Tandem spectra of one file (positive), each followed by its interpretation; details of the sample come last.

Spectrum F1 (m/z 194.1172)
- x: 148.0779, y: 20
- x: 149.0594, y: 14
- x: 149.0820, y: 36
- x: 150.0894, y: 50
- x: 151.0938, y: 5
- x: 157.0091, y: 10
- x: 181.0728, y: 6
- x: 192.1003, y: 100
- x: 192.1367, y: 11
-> Tentative composition C11H16NO2+. Observed at 18 s.

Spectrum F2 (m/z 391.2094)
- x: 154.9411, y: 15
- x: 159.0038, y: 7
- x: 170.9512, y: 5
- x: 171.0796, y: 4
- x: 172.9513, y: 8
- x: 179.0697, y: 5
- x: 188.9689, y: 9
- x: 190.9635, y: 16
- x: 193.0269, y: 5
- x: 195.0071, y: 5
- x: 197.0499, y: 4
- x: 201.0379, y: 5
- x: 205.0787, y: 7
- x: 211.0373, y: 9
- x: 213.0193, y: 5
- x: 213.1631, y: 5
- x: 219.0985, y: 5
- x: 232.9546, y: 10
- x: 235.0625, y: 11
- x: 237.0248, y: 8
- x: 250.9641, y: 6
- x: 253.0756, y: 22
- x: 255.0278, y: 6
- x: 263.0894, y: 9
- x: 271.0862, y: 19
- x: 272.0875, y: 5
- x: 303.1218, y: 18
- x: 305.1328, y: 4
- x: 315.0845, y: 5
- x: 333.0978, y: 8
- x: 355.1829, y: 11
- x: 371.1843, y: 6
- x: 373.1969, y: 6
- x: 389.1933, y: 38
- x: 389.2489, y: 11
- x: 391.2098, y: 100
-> Tentative composition C20H32NaO6+. Observed at 19 s.

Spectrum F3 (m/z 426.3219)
- x: 145.1008, y: 13
- x: 147.0794, y: 8, id: C10H11O+
- x: 147.1160, y: 10, id: C11H15+
- x: 157.1012, y: 17
- x: 161.0622, y: 8
- x: 161.0968, y: 11
- x: 161.1344, y: 8
- x: 169.1020, y: 8
- x: 171.0767, y: 10
- x: 177.1276, y: 11, id: C12H17O+
- x: 181.0118, y: 9
- x: 187.1082, y: 9
- x: 189.1274, y: 8, id: C13H17O+
- x: 193.1185, y: 9
- x: 199.0205, y: 10
- x: 199.1442, y: 8
- x: 201.0901, y: 15, id: C13H13O2+
- x: 203.1416, y: 8, id: C14H19O+
- x: 207.1432, y: 8
- x: 209.0684, y: 15
- x: 213.1635, y: 16, id: C16H21+
- x: 217.1256, y: 8
- x: 227.1437, y: 13
- x: 227.1822, y: 11
- x: 235.0559, y: 20
- x: 241.1946, y: 7
- x: 245.1544, y: 13
- x: 247.1701, y: 7
- x: 253.0702, y: 38
- x: 259.1678, y: 11
- x: 331.1875, y: 10
- x: 337.2528, y: 7, id: C24H33O+ (H11NO4 lost)
- x: 347.1804, y: 8
- x: 355.2628, y: 100, id: C24H35O2+ (H9NO3 lost)
- x: 356.2660, y: 31
- x: 373.2726, y: 13, id: C24H37O3+ (2 H2O + NH3 lost)
-> Likely cholic acid, CC(CCC(=O)O)C1CCC2C3C(O)CC4CC(O)CCC4(C)C3CC(O)C12C or a close isomer (C24H40O5, [M+NH4]+). Likely class: Steroids and steroid derivatives. Confidence 0.78. Observed at 34 s.
Possible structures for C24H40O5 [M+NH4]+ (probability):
cholic acid, CC(CCC(=O)O)C1CCC2C3C(O)CC4CC(O)CCC4(C)C3CC(O)C12C 0.10
1,3,12-Trihydroxycholan-24-oic acid, CC(CCC(=O)O)C1CCC2C3CCC4CC(O)CC(O)C4(C)C3CC(O)C12C 0.06
avicholic acid, CC(CCC(=O)O)C1C(O)CC2C3C(O)CC4CC(O)CCC4(C)C3CCC21C 0.05
1beta,3alpha,7alpha-Trihydroxy-5beta-cholan-24-oic Acid, CC(CCC(=O)O)C1CCC2C3C(O)CC4CC(O)CC(O)C4(C)C3CCC12C 0.05
CC(CCC(=O)O)C1CCC2C3C(O)CC4CCC(O)CC4(C)C3CC(O)C12C 0.04
something else 0.70

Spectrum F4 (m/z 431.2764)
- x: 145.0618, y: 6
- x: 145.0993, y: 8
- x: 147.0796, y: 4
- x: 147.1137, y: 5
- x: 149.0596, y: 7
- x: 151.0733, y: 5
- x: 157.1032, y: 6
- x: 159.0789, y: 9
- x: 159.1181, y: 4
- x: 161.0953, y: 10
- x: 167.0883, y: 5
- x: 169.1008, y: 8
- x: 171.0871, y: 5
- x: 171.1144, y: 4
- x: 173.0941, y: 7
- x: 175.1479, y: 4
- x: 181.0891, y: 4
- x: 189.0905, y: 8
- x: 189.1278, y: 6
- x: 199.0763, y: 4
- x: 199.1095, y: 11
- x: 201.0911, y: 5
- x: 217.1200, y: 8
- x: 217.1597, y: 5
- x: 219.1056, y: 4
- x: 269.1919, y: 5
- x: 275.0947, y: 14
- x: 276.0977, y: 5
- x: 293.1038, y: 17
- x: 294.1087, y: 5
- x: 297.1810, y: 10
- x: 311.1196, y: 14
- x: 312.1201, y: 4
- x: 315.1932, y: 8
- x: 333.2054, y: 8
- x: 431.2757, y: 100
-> Tentative composition C24H40NaO5+. Observed at 45 s.

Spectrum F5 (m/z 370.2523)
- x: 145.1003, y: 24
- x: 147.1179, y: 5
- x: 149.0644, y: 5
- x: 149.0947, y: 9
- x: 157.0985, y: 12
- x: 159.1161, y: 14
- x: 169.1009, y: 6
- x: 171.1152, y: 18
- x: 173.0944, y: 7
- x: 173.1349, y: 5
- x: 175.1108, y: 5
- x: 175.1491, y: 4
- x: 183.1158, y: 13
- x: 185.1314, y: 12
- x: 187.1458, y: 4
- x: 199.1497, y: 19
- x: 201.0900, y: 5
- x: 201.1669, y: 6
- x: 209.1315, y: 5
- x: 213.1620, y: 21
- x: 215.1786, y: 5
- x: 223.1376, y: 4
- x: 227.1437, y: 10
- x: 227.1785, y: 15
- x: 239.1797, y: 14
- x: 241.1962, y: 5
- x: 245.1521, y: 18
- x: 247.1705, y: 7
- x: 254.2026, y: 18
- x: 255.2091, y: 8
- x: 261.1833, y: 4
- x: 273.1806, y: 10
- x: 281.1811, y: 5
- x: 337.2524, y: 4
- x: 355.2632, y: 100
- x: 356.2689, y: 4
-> Low-mass fragments fit 169.1009 C13H13+. Formula: undetermined. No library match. Observed at 46 s.

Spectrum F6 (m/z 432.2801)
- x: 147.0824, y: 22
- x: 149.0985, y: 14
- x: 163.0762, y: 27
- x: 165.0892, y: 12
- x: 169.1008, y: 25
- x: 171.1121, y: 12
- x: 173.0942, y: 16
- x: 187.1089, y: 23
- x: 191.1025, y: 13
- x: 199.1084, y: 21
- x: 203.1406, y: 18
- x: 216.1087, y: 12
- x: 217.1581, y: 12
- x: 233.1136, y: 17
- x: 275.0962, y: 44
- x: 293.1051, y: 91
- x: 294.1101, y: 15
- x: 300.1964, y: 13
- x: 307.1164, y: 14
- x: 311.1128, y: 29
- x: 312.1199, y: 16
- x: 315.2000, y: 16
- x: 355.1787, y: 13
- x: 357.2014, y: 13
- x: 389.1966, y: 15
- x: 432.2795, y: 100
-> Low-mass fragments fit 171.1121 C8H15N2O2+, 169.1008 C13H13+. Formula: undetermined. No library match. Observed at 50 s.

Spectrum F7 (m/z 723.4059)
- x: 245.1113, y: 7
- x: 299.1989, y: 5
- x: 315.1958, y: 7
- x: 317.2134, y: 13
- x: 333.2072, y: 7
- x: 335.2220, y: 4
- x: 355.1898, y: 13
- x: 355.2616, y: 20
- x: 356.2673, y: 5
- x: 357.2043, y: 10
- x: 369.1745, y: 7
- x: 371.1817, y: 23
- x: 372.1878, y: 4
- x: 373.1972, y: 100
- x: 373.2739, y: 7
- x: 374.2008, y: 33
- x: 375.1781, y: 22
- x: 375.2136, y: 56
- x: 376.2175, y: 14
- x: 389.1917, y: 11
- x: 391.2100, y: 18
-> Ranked ion formulas (unconfirmed): C37H59N2O12+ (score 0.10, explains 100%). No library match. Observed at 52 s.

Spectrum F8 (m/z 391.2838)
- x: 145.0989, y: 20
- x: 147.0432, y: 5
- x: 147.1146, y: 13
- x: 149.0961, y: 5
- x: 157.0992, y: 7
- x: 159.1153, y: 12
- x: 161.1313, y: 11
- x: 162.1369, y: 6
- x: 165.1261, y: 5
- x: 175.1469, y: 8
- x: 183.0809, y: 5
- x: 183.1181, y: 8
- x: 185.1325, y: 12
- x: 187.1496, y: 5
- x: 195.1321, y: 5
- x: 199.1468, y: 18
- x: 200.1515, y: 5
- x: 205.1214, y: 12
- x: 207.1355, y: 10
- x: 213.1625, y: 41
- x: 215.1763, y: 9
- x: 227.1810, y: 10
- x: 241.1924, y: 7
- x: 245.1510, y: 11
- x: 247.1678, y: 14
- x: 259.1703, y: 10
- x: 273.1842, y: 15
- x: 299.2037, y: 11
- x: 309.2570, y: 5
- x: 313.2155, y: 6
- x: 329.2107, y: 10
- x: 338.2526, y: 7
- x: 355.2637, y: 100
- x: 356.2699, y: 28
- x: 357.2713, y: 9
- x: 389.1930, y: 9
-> Ion formula C24H39O4+; adduct and structure open. Observed at 59 s.

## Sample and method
Acquired on: maXis
Sample metadata: material: synthetic acyl ester mixture with fatty acid C20:4; method: LC-MS/MS, maXis Q-ToF, positive mode; run type: standard
Study: Synthetic mixtures of acyl esters
